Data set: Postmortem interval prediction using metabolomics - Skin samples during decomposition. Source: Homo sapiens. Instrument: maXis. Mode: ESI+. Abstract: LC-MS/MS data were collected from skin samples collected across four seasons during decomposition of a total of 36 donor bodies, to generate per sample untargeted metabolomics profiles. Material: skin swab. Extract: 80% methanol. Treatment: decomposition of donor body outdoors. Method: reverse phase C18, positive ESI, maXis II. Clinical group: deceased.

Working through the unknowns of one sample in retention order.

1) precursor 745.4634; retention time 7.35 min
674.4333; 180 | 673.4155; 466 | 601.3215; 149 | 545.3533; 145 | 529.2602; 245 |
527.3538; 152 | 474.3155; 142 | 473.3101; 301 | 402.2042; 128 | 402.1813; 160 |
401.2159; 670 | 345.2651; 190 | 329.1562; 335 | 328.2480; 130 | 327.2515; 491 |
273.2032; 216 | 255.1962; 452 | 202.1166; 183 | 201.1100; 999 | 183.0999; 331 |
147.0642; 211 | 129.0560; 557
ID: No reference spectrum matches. Tentative formulas, best first: C46H65O8+ 0.19.

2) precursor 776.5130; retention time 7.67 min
773.4677; 464 | 759.4843; 566 (C40H71O13+ (loss of NH3)) | 694.0082; 327 | 687.4272; 340 (C36H63O12+ (loss of C4H11NO)) | 655.3735; 296 |
541.3552; 345 (C26H53O11+) | 495.2581; 486 | 463.2918; 327 (C23H43O9+) | 437.3027; 305 | 415.2260; 376 (C28H31O3+) |
341.2610; 367 | 338.1195; 371 (C23H16NO2+) | 337.1039; 999 | 327.2494; 340 | 313.2874; 327 (C23H37+) |
251.0539; 318 (C12H11O6+) | 215.1232; 844 | 183.0986; 292 | 147.0669; 941 (C6H11O4+) | 129.0502; 521 |
123.0480; 292 | 101.0575; 314
ID: Tentative composition C40H74NO13+. The call may need more than this one scan.

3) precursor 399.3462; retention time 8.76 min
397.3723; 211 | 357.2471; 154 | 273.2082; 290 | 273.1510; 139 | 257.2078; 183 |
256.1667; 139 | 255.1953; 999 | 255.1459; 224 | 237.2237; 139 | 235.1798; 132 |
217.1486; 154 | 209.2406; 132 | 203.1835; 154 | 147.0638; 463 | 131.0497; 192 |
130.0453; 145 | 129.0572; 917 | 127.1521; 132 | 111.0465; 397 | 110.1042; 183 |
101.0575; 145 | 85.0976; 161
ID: Tentative composition C24H47O4+.
